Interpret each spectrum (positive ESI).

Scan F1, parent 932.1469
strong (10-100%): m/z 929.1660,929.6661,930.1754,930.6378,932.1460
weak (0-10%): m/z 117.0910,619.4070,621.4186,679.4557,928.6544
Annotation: Small ions: 117.0910 C6H13O2+. tR 569 s.

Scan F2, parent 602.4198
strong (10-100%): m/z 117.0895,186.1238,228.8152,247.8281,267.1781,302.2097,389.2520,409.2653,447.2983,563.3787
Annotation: No annotation. tR 562 s.

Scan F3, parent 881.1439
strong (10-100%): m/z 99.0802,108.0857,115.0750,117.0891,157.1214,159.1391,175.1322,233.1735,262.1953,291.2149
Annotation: Small ions: 99.0802 C6H11O+. tR 560 s.

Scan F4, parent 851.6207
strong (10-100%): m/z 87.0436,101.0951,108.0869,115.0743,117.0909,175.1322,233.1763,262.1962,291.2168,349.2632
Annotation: Small ions: 117.0909 C6H13O2+, 87.0436 C4H7O2+. tR 549 s.

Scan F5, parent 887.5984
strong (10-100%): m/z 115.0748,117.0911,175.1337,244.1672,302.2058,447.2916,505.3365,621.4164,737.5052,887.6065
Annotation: Small ions: 117.0911 C6H13O2+. tR 564 s.

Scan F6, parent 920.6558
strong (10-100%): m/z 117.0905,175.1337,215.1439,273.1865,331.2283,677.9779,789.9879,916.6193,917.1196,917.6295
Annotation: Not annotated. tR 571 s.

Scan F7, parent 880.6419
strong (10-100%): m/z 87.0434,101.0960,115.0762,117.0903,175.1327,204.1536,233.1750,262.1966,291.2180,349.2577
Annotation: Small ions: 101.0960 C6H13O+, 87.0434 C4H7O2+. tR 561 s.

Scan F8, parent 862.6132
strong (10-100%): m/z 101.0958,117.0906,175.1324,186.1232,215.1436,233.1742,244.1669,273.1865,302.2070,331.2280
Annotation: Small ions: 101.0958 C6H13O+. tR 547 s.

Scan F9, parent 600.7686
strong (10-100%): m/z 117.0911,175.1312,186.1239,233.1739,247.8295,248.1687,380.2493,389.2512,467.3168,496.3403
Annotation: Small ions: 117.0911 C6H13O2+. tR 564 s.

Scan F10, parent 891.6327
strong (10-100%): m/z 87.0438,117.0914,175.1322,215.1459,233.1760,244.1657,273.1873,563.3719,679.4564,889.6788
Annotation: Small ions: 117.0914 C6H13O2+, 87.0438 C4H7O2+. tR 556 s.

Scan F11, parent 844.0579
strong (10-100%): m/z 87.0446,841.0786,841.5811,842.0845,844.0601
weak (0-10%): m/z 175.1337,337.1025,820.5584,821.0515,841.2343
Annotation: Small ions: 87.0446 C4H7O2+. tR 553 s.

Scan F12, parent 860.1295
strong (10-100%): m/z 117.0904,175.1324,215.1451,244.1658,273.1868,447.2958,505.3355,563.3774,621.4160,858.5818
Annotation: Unassigned. tR 550 s.

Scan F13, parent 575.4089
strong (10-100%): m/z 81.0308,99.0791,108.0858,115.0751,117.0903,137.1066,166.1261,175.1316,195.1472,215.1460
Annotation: Small ions: 137.1066 C8H13N2+, 115.0751 C6H11O2+. tR 550 s.

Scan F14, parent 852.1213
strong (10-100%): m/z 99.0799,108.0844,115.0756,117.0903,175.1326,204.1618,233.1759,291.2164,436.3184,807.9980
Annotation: Small ions: 115.0756 C6H11O2+. tR 546 s.

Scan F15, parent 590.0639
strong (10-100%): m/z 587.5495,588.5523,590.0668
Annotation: Reads as inorganic or metal-containing ion. A better scan would help confirm this. Estimated probability 0.78. tR 545 s.

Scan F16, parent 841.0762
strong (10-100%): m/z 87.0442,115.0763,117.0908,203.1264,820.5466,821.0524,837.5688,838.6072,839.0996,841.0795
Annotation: Small ions: 117.0908 C6H13O2+, 87.0442 C4H7O2+. tR 551 s.

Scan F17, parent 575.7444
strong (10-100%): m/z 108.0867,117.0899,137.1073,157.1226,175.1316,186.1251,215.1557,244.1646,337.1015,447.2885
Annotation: Small ions: 157.1226 C9H17O2+, 137.1073 C8H13N2+. tR 549 s.

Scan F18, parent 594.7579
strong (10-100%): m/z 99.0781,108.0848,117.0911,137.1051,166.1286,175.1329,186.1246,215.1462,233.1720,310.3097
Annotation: Small ions: 117.0911 C6H13O2+. tR 560 s.

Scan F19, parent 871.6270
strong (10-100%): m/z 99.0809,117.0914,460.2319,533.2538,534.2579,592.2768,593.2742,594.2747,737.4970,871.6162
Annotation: Small ions: 117.0914 C6H13O2+, 99.0809 C6H11O+. tR 544 s.

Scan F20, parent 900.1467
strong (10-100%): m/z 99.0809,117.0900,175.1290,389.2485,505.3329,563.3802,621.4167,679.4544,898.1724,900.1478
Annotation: Small ions: 99.0809 C6H11O+. tR 558 s.

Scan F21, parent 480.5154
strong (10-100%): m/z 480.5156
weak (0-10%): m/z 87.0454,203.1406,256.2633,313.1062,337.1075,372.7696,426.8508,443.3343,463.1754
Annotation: Ion formula probably C32H66NO+. A better scan would help confirm this. tR 566 s.

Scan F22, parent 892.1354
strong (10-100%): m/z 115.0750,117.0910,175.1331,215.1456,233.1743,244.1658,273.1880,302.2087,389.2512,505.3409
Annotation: Small ions: 117.0910 C6H13O2+. tR 558 s.

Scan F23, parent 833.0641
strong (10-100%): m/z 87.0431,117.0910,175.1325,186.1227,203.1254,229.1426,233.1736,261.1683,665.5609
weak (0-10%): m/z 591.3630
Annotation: Small ions: 117.0910 C6H13O2+. tR 553 s.

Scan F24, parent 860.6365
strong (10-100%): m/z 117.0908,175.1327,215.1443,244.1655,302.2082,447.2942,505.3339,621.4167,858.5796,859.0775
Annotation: Small ions: 117.0908 C6H13O2+. tR 550 s.

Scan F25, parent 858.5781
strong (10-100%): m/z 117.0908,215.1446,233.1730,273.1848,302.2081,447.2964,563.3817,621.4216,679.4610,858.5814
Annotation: Small ions: 117.0908 C6H13O2+. tR 553 s.

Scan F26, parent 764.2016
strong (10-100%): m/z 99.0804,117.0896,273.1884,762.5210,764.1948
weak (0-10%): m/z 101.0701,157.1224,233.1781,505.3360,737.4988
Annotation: Small ions: 157.1224 C9H17O2+, 101.0701 C4H9N2O+, 99.0804 C6H11O+. tR 555 s.

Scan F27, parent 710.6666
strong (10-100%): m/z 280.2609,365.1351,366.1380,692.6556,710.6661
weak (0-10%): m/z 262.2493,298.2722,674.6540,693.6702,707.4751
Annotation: Ion formula probably C44H88NO5+. A better scan would help confirm this. tR 554 s.

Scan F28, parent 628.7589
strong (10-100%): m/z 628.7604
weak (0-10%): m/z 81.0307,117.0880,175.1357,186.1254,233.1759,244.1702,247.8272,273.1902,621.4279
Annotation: Reads as inorganic or metal-containing ion. A better scan would help confirm this. Estimated probability 0.68. tR 570 s.

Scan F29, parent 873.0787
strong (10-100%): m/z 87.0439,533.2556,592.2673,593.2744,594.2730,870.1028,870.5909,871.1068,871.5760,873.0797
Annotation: Small ions: 87.0439 C4H7O2+. tR 561 s.

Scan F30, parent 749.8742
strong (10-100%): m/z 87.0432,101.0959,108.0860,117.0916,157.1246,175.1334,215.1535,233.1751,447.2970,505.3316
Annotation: Small ions: 117.0916 C6H13O2+, 101.0959 C6H13O+, 87.0432 C4H7O2+. tR 555 s.

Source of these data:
Source: Homo sapiens
Mass spectrometer: maXis
Preparation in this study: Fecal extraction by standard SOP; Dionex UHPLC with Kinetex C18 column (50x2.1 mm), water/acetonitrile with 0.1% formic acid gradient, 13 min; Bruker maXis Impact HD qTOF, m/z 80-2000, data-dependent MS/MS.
Sample: material: feces
Project: Danone fermentation study
Keywords: fecal, fermentation, fermented foods
